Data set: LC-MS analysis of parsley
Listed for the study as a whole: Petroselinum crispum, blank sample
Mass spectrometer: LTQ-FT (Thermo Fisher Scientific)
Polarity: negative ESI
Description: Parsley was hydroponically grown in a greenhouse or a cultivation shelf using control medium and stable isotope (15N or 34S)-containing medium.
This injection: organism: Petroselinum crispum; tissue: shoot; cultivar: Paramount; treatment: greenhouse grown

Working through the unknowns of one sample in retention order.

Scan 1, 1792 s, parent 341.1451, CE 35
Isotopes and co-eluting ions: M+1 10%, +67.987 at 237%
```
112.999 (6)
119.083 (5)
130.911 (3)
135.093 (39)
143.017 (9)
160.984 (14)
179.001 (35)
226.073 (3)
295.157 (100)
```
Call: No annotation.

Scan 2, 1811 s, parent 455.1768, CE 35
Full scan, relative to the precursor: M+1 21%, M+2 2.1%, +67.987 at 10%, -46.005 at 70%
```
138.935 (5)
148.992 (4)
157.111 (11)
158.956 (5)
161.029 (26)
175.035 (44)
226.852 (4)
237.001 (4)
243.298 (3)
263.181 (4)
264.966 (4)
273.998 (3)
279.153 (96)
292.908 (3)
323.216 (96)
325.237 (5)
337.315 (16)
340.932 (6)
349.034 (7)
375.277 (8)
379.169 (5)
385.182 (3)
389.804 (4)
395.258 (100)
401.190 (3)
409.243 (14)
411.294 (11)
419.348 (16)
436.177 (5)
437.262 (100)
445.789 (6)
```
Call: Ion formula probably C18H31O13-. This ion alone may not settle the call. Some main peaks are unassigned, so the spectrum may be mixed.

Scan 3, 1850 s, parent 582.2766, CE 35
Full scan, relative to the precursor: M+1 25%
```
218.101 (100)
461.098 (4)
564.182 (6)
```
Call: Ranked ion formulas (unconfirmed): C33H39F3N3OS- (59% of fragment height).

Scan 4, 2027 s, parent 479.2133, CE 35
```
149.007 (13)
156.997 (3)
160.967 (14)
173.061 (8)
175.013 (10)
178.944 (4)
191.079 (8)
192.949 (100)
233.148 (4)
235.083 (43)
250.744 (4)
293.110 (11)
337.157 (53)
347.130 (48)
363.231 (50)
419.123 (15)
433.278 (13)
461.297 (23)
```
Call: Ion formula probably C21H35O12-. This ion alone may not settle the call. Some main peaks are unassigned, so the spectrum may be mixed. The spectrum may be mixed.

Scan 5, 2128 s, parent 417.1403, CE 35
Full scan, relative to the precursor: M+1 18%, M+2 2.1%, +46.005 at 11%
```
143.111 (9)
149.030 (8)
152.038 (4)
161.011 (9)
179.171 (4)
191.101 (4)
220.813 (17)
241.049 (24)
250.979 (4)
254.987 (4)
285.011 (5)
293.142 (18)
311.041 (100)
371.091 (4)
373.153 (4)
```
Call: Ranked ion formulas (unconfirmed): C20H22FN4O3S- (57% of fragment height). The first would be C20H23FN4O3S as [M-H]-.

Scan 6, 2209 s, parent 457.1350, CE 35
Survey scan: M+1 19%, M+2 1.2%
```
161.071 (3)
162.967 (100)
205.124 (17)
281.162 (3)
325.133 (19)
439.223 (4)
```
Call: Probably not a sample metabolite as such: copper adduct ion, CuC14H34O12-.

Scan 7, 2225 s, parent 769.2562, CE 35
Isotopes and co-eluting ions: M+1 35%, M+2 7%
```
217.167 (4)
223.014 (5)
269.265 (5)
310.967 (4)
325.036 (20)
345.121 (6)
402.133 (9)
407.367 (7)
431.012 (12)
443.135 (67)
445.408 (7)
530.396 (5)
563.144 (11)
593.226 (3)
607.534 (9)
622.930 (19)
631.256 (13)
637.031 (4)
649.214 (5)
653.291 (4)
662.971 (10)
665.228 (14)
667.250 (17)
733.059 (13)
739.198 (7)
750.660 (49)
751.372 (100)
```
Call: Ion formula probably C35H45O19-. Some main peaks are unassigned, so the spectrum may be mixed.

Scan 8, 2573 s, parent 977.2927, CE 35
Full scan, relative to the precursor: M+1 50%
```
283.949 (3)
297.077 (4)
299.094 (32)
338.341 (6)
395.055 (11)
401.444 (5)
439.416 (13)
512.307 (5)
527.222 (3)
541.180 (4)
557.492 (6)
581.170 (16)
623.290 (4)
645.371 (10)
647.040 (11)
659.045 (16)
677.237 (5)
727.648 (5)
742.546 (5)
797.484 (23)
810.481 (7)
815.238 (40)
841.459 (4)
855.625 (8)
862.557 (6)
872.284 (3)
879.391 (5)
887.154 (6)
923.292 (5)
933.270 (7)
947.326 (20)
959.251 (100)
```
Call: Ion formula probably C45H53O24-. Some main peaks are unassigned, so the spectrum may be mixed.

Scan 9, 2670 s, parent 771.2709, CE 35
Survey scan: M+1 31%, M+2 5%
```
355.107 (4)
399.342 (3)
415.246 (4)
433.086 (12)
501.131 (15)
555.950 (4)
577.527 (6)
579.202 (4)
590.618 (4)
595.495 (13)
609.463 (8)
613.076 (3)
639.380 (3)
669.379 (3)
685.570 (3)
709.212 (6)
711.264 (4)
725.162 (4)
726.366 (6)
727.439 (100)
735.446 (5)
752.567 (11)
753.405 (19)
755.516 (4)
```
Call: Ion formula probably C35H47O19-. Some main peaks are unassigned, so the spectrum may be mixed.

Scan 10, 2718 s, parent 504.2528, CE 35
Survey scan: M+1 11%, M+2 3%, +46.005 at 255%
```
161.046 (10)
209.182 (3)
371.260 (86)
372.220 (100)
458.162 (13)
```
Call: Ranked ion formulas (unconfirmed): C26H38N3O5S- (68% of fragment height).

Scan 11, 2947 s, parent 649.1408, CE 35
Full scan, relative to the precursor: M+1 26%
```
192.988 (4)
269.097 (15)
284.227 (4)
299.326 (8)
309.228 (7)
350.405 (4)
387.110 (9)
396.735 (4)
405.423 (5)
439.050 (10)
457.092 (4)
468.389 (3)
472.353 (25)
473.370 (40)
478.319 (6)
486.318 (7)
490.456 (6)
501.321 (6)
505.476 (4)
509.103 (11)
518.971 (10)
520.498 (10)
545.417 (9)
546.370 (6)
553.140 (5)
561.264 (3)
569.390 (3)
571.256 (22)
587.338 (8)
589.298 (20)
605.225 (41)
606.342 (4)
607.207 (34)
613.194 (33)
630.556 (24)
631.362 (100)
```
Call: Ion formula probably C29H29O17-. Some main peaks are unassigned, so the spectrum may be mixed.

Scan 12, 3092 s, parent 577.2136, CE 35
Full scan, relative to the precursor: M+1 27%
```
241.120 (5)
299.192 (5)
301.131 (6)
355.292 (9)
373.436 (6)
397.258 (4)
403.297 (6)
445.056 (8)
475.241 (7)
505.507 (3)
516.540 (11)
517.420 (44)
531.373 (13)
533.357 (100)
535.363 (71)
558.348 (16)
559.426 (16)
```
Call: Ion formula probably C25H37O15-. Some main peaks are unassigned, so the spectrum may be mixed.

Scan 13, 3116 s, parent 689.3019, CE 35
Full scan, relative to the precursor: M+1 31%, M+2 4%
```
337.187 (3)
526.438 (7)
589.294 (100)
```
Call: Ranked ion formulas (unconfirmed): C26H50N4O15P- (60% of fragment height).

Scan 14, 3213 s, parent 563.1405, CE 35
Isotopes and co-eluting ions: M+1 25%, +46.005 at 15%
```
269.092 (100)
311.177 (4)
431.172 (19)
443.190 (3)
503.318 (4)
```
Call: Ion formula probably C26H27O14-. A better scan would help confirm this. Some main peaks are unassigned, so the spectrum may be mixed.

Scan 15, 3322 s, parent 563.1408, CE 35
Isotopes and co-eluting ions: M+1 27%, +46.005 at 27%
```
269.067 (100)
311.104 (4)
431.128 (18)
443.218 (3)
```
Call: [M-H]- of C26H28O14; a weak lead is Apiin, O=c1cc(-c2ccc(O)cc2)oc2cc(OC3OC(CO)C(O)C(O)C3OC3OCC(O)(CO)C3O)cc(O)c12 or something close to it. A better scan would help confirm this.
Assigned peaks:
m/z 269.067 C12H13O7-
Ranked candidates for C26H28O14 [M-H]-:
Schaftoside, O=c1cc(-c2ccc(O)cc2)oc2c(C3OCC(O)C(O)C3O)c(O)c(C3OC(CO)C(O)C(O)C3O)c(O)c12: 0.23
Apiin, O=c1cc(-c2ccc(O)cc2)oc2cc(OC3OC(CO)C(O)C(O)C3OC3OCC(O)(CO)C3O)cc(O)c12: 0.05
not listed: 0.72

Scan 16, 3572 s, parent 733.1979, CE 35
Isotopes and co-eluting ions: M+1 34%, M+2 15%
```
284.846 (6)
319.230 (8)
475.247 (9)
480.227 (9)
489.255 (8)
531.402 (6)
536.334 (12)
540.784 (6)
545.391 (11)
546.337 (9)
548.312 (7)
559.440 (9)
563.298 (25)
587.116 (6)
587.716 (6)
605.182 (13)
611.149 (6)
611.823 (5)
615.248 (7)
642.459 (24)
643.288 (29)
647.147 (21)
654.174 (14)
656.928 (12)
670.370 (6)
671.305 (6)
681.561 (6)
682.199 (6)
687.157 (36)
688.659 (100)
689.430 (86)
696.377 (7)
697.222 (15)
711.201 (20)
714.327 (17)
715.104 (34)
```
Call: Mass differences fit HCl to 697.222, C2H6O to 687.157.
